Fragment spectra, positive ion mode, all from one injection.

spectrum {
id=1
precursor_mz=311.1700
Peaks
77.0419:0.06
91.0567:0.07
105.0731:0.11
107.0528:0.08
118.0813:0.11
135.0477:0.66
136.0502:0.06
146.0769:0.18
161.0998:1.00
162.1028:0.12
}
Candidate ion formulas, none certain: C17H27O3S+ (score 0.23, explains 41%). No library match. Retention time: 9.3 min.

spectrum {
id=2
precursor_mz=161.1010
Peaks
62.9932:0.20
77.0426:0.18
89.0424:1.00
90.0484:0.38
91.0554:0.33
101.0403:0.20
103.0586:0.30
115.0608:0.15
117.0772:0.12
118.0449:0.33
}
Tentative composition C8H17OS+. Confidence 0.59. Retention time: 9.3 min.
Assigned peaks: 77.0426 = C3H9S+ loss of C5H8O | 89.0424 = C4H9S+ loss of C4H8O | 103.0586 = C5H11S+ loss of C3H6O

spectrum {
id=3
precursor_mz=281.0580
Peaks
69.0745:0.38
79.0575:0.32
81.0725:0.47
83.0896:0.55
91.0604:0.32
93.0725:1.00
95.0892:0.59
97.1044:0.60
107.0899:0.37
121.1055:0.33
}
No formula scored well. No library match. Retention time: 9.4 min.

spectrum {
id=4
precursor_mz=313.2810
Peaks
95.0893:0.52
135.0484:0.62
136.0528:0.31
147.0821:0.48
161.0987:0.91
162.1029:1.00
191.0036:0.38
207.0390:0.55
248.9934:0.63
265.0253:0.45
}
No formula scored well. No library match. Retention time: 9.4 min.

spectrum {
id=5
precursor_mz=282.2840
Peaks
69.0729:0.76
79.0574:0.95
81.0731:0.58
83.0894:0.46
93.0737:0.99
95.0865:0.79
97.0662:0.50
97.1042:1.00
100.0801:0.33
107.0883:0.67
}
No formula scored well. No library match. Retention time: 9.5 min.

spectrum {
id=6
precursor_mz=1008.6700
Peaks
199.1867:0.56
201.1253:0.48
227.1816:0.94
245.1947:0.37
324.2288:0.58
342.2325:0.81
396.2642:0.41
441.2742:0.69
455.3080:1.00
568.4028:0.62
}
[M+H]+ of C51H89N7O13; a weak lead is Surfactin A, CC(C)CCCCCCCC1CC(=O)NC(CCC(=O)O)C(=O)NC(CC(C)C)C(=O)NC(CC(C)C)C(=O)NC(C(C)C)C(=O)NC(CC(=O)O)C(=O)NC(CC(C)C)C(=O)NC(CC(C)C)C(=O)O1 or something close to it. This scan alone may not settle the call. Confidence 0.68. Retention time: 9.5 min.
Assigned peaks: 201.1253 = C9H17N2O3+ | 227.1816 = C17H23+ | 396.2642 = C19H34N5O4+ | 455.3080 = C31H39N2O+

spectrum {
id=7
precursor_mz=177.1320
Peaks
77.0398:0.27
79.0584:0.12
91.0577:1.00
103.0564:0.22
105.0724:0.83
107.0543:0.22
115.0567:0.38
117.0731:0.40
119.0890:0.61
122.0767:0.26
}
No formula scored well. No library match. Retention time: 9.5 min.

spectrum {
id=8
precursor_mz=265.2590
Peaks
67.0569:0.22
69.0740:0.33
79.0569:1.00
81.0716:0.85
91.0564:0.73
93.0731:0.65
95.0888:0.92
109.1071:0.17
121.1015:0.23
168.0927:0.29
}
No formula scored well. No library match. Retention time: 9.8 min.

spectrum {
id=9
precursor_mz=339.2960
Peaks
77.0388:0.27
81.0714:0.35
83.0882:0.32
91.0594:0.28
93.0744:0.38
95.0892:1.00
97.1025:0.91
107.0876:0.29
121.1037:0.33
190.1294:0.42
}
Fragments with one fitting formula: 97.1025 C7H13+, 77.0388 C6H5+. No formula scored well. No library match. Retention time: 9.8 min.

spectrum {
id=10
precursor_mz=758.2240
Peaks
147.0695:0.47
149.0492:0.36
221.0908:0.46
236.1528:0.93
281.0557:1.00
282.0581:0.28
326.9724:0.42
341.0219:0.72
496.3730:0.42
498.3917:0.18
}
Reads as siloxane background ion. This scan alone may not settle the call. Confidence 0.93. Retention time: 10.0 min.

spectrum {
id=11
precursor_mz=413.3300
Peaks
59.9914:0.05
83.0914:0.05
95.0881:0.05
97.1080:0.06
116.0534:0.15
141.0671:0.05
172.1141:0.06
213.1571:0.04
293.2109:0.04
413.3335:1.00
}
Fragments with one fitting formula: 172.1141 C12H14N+, 141.0671 C6H9N2O2+. No formula scored well. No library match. Retention time: 10.0 min.

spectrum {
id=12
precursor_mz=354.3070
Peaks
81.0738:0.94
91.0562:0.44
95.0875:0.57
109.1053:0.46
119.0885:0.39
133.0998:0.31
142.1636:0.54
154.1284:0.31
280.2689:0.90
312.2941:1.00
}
No formula scored well. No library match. Retention time: 10.8 min.

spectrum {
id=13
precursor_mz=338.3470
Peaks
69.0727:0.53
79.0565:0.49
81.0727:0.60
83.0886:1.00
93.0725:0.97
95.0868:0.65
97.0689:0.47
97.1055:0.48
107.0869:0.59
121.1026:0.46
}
Fragments with one fitting formula: 121.1026 C9H13+, 107.0869 C8H11+, 95.0868 C7H11+. No formula scored well. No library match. Retention time: 11.0 min.

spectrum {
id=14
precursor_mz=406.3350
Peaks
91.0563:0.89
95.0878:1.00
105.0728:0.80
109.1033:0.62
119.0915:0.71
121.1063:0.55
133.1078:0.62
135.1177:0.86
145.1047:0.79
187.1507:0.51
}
The ion is C25H44NO3+. This scan alone may not settle the call. Much of the strong signal is not assigned to this ion. Retention time: 11.7 min.

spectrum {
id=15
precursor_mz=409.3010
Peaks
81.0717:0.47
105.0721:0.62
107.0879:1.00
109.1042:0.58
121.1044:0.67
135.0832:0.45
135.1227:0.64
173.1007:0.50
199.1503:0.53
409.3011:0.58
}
No formula scored well. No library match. Retention time: 11.9 min.

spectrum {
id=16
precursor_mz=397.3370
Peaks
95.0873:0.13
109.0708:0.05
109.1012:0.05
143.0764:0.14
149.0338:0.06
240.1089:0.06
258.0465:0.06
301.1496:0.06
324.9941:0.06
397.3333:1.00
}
Fragments with one fitting formula: 109.1012 C8H13+. No formula scored well. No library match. Retention time: 12.1 min.

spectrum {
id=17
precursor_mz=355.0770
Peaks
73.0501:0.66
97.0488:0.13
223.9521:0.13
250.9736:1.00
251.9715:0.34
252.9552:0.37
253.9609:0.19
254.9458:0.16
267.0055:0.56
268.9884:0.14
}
Reads as inorganic or metal-containing ion. This scan alone may not settle the call. Confidence 0.78. Retention time: 12.2 min.

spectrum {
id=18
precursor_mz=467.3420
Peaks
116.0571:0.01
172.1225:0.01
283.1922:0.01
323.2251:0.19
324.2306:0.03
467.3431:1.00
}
Candidate ion formulas, none certain: C27H47O6+ (score 0.09, explains 76%). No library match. Retention time: 12.4 min.

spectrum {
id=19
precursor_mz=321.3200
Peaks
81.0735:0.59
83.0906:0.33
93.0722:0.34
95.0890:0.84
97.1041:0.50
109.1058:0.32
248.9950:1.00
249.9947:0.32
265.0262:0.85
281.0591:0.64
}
No formula scored well. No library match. Retention time: 13.1 min.

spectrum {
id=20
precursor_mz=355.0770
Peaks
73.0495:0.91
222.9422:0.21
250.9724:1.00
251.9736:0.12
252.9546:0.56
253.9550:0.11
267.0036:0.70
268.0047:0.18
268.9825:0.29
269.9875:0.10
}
Reads as inorganic or metal-containing ion. Confidence 0.80. Retention time: 13.2 min.

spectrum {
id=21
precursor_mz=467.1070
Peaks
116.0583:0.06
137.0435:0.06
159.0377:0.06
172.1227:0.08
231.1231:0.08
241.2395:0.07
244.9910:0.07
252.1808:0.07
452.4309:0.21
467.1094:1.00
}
No formula scored well. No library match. Retention time: 14.5 min.

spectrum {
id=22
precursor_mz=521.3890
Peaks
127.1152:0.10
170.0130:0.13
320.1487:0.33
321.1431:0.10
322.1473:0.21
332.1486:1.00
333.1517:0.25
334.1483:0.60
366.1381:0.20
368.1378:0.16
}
Tentative composition C31H53O6+. This scan alone may not settle the call. Much of the strong signal is not assigned to this ion. Retention time: 14.8 min.

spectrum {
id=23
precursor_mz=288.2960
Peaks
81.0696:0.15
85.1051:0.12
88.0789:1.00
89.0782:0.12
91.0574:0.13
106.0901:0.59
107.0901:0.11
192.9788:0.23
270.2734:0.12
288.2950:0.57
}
No formula scored well. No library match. Retention time: 14.9 min.

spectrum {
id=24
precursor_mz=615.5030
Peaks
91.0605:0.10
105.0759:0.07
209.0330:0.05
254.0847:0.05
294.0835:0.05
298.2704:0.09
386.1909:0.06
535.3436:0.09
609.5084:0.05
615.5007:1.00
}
No formula scored well. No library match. Retention time: 15.1 min.

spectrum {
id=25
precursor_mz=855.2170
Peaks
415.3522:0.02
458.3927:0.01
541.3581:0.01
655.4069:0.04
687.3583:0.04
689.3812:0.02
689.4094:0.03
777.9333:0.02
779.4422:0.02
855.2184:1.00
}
Tentative composition C42H40NaO18+. Retention time: 15.4 min.

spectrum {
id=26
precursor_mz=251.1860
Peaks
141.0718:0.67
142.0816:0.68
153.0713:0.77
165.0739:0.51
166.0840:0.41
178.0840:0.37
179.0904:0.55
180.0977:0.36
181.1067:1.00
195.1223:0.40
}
Losses from the precursor: C4H8 to 195.1223. No formula scored well. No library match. Retention time: 15.4 min.

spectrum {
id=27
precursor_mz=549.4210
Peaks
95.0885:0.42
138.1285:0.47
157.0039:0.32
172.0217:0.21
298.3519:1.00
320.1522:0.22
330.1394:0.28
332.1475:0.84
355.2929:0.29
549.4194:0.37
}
Fragments with one fitting formula: 138.1285 C9H16N+. No formula scored well. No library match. Retention time: 16.0 min.

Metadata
Organism or sample type: Bacillus velezensis and Gaeumannomyces graminis
Acquired on: Xevo G2 Q-Tof
Preparation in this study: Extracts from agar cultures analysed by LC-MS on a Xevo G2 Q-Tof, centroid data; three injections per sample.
Run details: treatment: co-culture with G. graminis; setting: co-culture zone, pathogen side
Title: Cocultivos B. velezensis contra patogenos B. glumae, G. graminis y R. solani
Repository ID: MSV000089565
